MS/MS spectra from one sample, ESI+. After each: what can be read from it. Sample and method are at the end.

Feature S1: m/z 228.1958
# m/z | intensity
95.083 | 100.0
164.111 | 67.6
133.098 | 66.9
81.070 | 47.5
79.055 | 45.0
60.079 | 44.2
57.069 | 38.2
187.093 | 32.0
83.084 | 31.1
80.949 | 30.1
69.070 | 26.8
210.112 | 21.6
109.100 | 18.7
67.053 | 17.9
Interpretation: Best ion formula, uncertain: C13H26NO2+. Much of the strong signal is not assigned to this ion. RT = 46.2 min

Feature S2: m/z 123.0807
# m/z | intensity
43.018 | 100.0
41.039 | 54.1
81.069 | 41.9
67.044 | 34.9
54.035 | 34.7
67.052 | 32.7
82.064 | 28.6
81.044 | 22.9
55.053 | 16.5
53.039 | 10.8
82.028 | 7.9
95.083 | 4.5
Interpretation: Neutral losses: C2H2O to 81.069. Fragments with one fitting formula: 81.069 C6H9+, 55.053 C4H7+, 54.035 C3H4N+, 53.039 C4H5+, 43.018 C2H3O+, 41.039 C3H5+. RT = 41.5 min

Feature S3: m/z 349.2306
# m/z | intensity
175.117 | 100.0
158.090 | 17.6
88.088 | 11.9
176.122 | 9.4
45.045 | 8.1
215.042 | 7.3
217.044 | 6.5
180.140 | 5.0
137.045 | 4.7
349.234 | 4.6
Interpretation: Best ion formula, uncertain: C12H29N8O4+. Another ion of the same compound would help confirm this. RT = 45.3 min.
Peak formulas, by exact mass: 137.045: C5H5N4O+; 349.234: C12H29N8O4+ precursor

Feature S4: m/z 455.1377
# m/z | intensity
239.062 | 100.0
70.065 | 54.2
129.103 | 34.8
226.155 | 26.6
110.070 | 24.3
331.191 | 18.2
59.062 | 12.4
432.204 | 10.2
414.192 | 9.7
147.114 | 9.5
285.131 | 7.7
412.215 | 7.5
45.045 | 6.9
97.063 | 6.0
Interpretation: Fragments with one fitting formula: 110.070 C5H8N3+, 70.065 C4H8N+. RT = 39.1 min

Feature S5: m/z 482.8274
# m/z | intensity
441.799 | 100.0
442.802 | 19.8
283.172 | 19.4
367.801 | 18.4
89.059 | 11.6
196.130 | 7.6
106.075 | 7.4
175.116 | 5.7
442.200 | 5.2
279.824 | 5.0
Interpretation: Likely inorganic or metal-containing ion. RT = 41.8 min

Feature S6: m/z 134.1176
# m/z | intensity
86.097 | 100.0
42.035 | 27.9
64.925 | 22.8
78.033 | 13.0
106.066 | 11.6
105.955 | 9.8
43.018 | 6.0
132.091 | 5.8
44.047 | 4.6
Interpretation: Ion C6H16NO2+, likely [M+H]+ of C6H15NO2; structure open. A better scan would help confirm this. RT = 41.7 min.
Peak formulas, by exact mass: 43.018: C2H3O+ loss of C4H13NO; 86.097: C5H12N+ loss of CH4O2

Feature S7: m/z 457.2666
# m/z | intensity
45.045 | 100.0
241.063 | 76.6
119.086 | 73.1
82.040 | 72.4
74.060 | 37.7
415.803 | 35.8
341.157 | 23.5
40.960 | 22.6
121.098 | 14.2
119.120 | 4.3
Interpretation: Fragments with one fitting formula: 119.086 C9H11+, 74.060 C3H8NO+. RT = 39.3 min

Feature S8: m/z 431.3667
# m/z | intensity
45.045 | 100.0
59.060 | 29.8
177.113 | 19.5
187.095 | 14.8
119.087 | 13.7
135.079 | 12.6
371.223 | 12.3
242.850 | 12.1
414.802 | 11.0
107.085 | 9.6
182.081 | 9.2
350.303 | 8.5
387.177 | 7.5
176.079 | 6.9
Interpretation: Fragments with one fitting formula: 107.085 C8H11+, 59.060 C2H7N2+. RT = 42.3 min

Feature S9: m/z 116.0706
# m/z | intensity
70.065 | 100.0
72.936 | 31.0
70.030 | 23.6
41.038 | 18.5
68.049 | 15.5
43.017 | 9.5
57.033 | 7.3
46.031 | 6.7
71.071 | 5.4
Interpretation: Tentatively Proline, O=C(O)C1CCCN1 (C5H9NO2, [M+H]+). Likely class: Carboxylic acids and derivatives. RT = 42.6 min.
Chance of each structure for C5H9NO2 [M+H]+: Proline, O=C(O)C1CCCN1: 0.61; none of these: 0.39
Peak formulas, by exact mass: 41.038: C3H5+ loss of C2H5NO2; 43.017: C2H3O+ loss of C3H7NO; 57.033: C3H5O+ loss of C2H5NO; 68.049: C4H6N+ loss of CH4O2; 70.065: C4H8N+ loss of CH2O2

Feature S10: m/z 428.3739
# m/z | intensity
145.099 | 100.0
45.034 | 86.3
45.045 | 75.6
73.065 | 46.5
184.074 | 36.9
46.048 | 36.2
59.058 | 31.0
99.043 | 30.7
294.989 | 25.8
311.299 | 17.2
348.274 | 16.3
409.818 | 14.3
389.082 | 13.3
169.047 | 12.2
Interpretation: Fragments with one fitting formula: 73.065 C4H9O+, 45.034 C2H5O+. RT = 41.9 min

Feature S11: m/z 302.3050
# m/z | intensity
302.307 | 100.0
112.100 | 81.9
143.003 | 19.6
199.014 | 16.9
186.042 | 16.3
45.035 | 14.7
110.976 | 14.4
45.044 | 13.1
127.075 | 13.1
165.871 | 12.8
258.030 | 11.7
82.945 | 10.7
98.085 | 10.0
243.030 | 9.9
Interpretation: Best ion formula, uncertain: C18H40NO2+. Much of the strong signal is not assigned to this ion. RT = 41.9 min

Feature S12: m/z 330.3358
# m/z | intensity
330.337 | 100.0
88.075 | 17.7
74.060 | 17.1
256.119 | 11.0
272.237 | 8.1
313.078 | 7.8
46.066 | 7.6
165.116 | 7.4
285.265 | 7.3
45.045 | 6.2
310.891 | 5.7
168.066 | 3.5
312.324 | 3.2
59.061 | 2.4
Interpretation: Ion formula C20H44NO2+; adduct and structure open. RT = 44.5 min

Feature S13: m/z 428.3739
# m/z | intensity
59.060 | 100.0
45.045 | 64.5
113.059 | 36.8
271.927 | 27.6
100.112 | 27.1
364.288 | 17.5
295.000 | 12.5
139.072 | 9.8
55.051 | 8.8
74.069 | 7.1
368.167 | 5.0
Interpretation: Fragments with one fitting formula: 100.112 C6H14N+, 59.060 C2H7N2+. RT = 41.0 min

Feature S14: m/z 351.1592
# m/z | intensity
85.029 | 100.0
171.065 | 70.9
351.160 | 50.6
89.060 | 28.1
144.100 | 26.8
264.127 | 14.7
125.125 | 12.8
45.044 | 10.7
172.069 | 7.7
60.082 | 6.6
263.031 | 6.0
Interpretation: Best ion formula, uncertain: C14H27N2O6S+. RT = 44.8 min.
Chance of each structure for C14H26N2O6S [M+H]+: CC(CC(=O)OC(CC(=O)[O-])C[N+](C)(C)C)SCC(N)C(=O)O (in silico): 0.12; none of these: 0.88
Peak formulas, by exact mass: 85.029: C4H5O2+; 89.060: C4H9O2+; 171.065: C8H11O4+ loss of C6H16N2O2S; 264.127: C11H22NO4S+ loss of C3H5NO2; 351.160: C14H27N2O6S+ precursor

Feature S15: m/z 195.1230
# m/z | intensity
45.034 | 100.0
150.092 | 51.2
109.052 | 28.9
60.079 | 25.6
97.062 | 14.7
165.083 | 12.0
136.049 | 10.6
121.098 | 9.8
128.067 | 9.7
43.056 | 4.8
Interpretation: Fragments with one fitting formula: 150.092 C9H12NO+, 45.034 C2H5O+. Tentative formulas, best first: C9H15N4O+, score 0.10. RT = 42.2 min

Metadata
Organism: Homo sapiens
Instrument: 6545 Q-TOF LC/MS
Dose: 10 uL injection
Study: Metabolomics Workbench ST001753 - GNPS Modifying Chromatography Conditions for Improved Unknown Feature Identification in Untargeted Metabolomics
